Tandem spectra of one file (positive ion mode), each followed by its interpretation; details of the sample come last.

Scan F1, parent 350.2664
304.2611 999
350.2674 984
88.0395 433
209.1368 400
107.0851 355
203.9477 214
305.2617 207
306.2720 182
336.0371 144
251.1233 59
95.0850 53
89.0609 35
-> Neutral losses: CH2O2 to 304.2611. Low-mass fragments fit 107.0851 C8H11+, 95.0850 C7H11+, 88.0395 C3H6NO2+. No formula scored well. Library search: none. tR 11.2 min.

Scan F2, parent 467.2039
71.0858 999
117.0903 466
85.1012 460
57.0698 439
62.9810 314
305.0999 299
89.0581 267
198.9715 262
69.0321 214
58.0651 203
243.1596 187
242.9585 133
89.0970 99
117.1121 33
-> Low-mass fragments fit 85.1012 C6H13+, 71.0858 C5H11+, 58.0651 C3H8N+, 57.0698 C4H9+. No formula scored well. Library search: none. tR 11.2 min.

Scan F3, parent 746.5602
89.0592 999 C4H9O2+
133.0862 277 C6H13O3+
87.0441 125 C4H7O2+
59.0503 106
621.3929 85
327.1966 84 C21H27O3+
391.2124 76 C22H31O6+
458.2149 49
133.1227 24
175.0981 20
-> Likely formula C37H76O13 ([M+NH4]+, ion C37H80NO13+). Likely class: Organooxygen compounds. tR 11.2 min.
Possible structures for C37H76O13 [M+NH4]+ (probability): CCCCCCCCCCCCCOCCOCCOCCOCCOCCOCCOCCOCCOCCOCCOCCOCCO: 0.46; CC(C)CCCCCCCCCCOCCOCCOCCOCCOCCOCCOCCOCCOCCOCCOCCOCCO: 0.04; other: 0.50

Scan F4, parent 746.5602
89.0597 999 C4H9O2+
133.0871 348
184.0713 201
90.0647 197
106.0659 170
468.2617 68
546.3068 66
630.6085 49
-> Ion formula probably C37H80NO13+. A better scan would help confirm this. tR 11.2 min.
Possible structures for C37H76O13 [M+NH4]+ (probability): CCCCCCCCCCCCCOCCOCCOCCOCCOCCOCCOCCOCCOCCOCCOCCOCCO: 0.16; CC(C)CCCCCCCCCCOCCOCCOCCOCCOCCOCCOCCOCCOCCOCCOCCOCCO: 0.03; other: 0.81

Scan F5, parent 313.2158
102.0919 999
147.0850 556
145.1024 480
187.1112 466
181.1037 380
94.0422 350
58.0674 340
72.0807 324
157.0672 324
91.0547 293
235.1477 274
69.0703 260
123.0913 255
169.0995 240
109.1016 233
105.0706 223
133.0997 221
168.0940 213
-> Ion formula probably C21H29O2+. Some main peaks are unassigned, so the spectrum may be mixed. tR 11.2 min.

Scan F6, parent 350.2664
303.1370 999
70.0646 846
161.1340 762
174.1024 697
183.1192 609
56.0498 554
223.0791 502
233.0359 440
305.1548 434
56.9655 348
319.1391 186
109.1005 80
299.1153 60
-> Low-mass fragments fit 109.1005 C8H13+, 70.0646 C4H8N+, 56.0498 C3H6N+. No formula scored well. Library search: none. tR 11.2 min.

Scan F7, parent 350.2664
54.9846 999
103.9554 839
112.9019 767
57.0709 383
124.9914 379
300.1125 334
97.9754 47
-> Ion formula probably C19H37NNaO3+. Another ion of the same compound would help confirm this. Some main peaks are unassigned, so the spectrum may be mixed. tR 11.2 min.

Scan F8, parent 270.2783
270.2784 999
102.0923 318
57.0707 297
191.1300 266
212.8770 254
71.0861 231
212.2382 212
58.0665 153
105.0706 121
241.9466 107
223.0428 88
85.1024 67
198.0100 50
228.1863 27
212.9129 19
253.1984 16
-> Ion formula probably C17H36NO+. tR 11.2 min.

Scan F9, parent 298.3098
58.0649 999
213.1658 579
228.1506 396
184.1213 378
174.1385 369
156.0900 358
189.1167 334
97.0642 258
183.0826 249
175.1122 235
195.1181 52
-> Composition C19H40NO+; not identified further. Some main peaks are unassigned, so the spectrum may be mixed. tR 11.2 min.

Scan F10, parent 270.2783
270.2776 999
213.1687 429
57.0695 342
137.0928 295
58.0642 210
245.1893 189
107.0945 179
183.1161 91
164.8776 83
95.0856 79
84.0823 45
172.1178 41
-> Composition C17H36NO+; not identified further. A better scan would help confirm this. tR 11.2 min.

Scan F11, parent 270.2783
57.0698 999 C4H9+
58.0658 787 C3H8N+
85.0389 335
119.0606 317
144.0778 195
211.1190 129
184.1132 63
184.1556 37
-> Ion formula probably C17H36NO+. tR 11.2 min.
Possible structures for C17H35NO [M+H]+ (probability): Capsi-amide, CC(=O)NCCCCCCCCCCCCC(C)C: 0.10; other: 0.90

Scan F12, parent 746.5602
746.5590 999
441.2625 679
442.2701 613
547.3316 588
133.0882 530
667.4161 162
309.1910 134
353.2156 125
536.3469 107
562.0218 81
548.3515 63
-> Ion formula probably C37H80NO13+. A better scan would help confirm this. tR 11.2 min.

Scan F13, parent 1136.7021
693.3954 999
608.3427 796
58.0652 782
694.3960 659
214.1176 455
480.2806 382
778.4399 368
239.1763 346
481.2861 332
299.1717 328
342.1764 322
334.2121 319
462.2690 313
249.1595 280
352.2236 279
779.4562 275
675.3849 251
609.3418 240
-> Low-mass fragments fit 58.0652 C3H8N+. No formula scored well. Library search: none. tR 11.3 min.

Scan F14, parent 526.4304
83.0480 999 C5H7O+
89.0610 481
121.1002 392 C9H13+
432.0447 239
432.0880 32
-> Likely formula C27H56O8 ([M+NH4]+, ion C27H60NO8+). A better scan would help confirm this. tR 11.5 min.
Possible structures for C27H56O8 [M+NH4]+ (probability): CCCCCCCCCCCCCOCCOCCOCCOCCOCCOCCOCCO: 0.21; CCCCCCCCCCCC(C)OCCOCCOCCOCCOCCOCCOCCO (in silico): 0.05; other: 0.74

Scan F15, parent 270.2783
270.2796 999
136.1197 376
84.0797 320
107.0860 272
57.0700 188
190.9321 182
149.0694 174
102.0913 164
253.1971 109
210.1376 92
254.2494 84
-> Composition C17H36NO+; not identified further. A better scan would help confirm this. tR 11.5 min.

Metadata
Organism or sample type: Tolypocladium inflatum
Mass spectrometer: 6545 Q-TOF LC/MS
Preparation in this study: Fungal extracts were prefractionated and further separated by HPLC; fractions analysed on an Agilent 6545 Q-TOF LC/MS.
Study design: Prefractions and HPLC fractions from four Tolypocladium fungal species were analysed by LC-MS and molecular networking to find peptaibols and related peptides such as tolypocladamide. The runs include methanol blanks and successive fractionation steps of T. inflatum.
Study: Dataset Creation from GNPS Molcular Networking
